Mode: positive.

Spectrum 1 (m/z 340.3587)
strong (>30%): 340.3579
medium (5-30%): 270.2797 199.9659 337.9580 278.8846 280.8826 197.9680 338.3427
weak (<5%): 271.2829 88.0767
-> Likely formula C22H45NO ([M+H]+, ion C22H46NO+). Observed at 16.8 min.

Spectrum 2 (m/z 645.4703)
strong (>30%): 503.4451 504.4482
medium (5-30%): 129.0548 [C6H9O3+] 645.4672 [C37H66NaO7+ precursor] 95.0861 [C7H11+] 109.1013 [C8H13+] 81.0702 [C6H9+] 121.1014 [C9H13+] 505.4524 97.1019 [C7H13+]
-> Tentative composition C37H66NaO7+. Observed at 16.7 min.

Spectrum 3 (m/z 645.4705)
strong (>30%): 503.4447 504.4489
medium (5-30%): 129.0545 [C6H9O3+] 645.4664 [C37H66NaO7+ precursor] 95.0860 [C7H11+] 109.1013 [C8H13+] 505.4525 81.0704 [C6H9+] 133.1013 [C10H13+] 121.1008 [C9H13+]
-> Tentative composition C37H66NaO7+. Observed at 17.3 min.

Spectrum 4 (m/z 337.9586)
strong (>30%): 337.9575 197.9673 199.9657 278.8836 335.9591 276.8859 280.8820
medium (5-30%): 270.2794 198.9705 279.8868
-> Likely inorganic or metal-containing ion. Observed at 16.6 min.

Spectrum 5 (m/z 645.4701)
strong (>30%): 503.4456 504.4492
medium (5-30%): 129.0549 [C6H9O3+] 645.4679 [C37H66NaO7+ precursor] 95.0856 [C7H11+] 81.0704 [C6H9+] 109.1012 [C8H13+] 505.4532 121.1014 [C9H13+] 133.1010 [C10H13+]
-> Tentative composition C37H66NaO7+. Observed at 16.6 min.

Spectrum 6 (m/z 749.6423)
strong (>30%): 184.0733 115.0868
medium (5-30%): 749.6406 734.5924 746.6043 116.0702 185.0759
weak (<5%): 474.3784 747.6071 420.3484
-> Small ions: 116.0702 C5H10NO2+, 115.0868 C5H11N2O+. Observed at 17.1 min.

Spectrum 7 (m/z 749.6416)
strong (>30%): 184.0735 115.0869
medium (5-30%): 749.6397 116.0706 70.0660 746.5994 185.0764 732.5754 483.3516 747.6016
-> Small ions: 116.0706 C5H10NO2+, 115.0869 C5H11N2O+, 70.0660 C4H8N+. Observed at 16.8 min.

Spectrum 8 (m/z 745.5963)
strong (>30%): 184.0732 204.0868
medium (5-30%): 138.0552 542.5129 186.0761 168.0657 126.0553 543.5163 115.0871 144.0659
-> Small ions: 144.0659 C6H10NO3+, 126.0553 C6H8NO2+, 115.0871 C5H11N2O+. Observed at 17.2 min.

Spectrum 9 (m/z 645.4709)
strong (>30%): 503.4455 504.4500
medium (5-30%): 129.0548 [C6H9O3+] 645.4668 [C37H66NaO7+ precursor] 95.0861 [C7H11+] 81.0705 [C6H9+] 133.1016 [C10H13+] 97.1022 [C7H13+] 121.1017 [C9H13+] 505.4532
-> Tentative composition C37H66NaO7+. Observed at 16.6 min.

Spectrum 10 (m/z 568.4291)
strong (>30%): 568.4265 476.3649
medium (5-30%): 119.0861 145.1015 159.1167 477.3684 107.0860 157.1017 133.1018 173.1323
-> Small ions: 173.1323 C13H17+, 159.1167 C12H15+, 157.1017 C12H13+, 145.1015 C11H13+, 133.1018 C10H13+, 119.0861 C9H11+, 107.0860 C8H11+. Observed at 16.7 min.

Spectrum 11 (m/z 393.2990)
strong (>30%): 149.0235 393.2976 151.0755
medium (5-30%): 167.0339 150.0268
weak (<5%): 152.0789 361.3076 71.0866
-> Likely formula C22H42O4 ([M+Na]+, ion C22H42NaO4+). Observed at 17.0 min.

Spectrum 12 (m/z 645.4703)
strong (>30%): 503.4451 504.4492
medium (5-30%): 129.0548 [C6H9O3+] 645.4672 [C37H66NaO7+ precursor] 95.0860 [C7H11+] 81.0708 [C6H9+] 505.4514 109.1014 [C8H13+] 121.1014 [C9H13+] 472.4515
-> Tentative composition C37H66NaO7+. Observed at 16.7 min.

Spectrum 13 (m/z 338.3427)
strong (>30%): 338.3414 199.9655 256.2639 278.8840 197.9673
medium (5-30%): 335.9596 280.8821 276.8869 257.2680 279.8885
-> Ion formula C22H44NO+; adduct and structure open. Observed at 16.5 min.

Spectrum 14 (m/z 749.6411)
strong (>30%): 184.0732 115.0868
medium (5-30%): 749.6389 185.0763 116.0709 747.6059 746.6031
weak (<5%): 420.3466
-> Small ions: 116.0709 C5H10NO2+, 115.0868 C5H11N2O+. Observed at 17.1 min.

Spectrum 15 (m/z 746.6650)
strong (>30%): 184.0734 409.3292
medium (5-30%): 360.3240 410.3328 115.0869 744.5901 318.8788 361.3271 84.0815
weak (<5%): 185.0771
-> Small ions: 115.0869 C5H11N2O+, 84.0815 C5H10N+. Observed at 17.0 min.

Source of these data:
Source: Verongula (sponge)
Extract: dichloromethane-methanol (1:1)
Method: C18 reversed phase, positive ESI, Bruker ImpactII Qq-TOF
Material: frozen sponge tissue
Data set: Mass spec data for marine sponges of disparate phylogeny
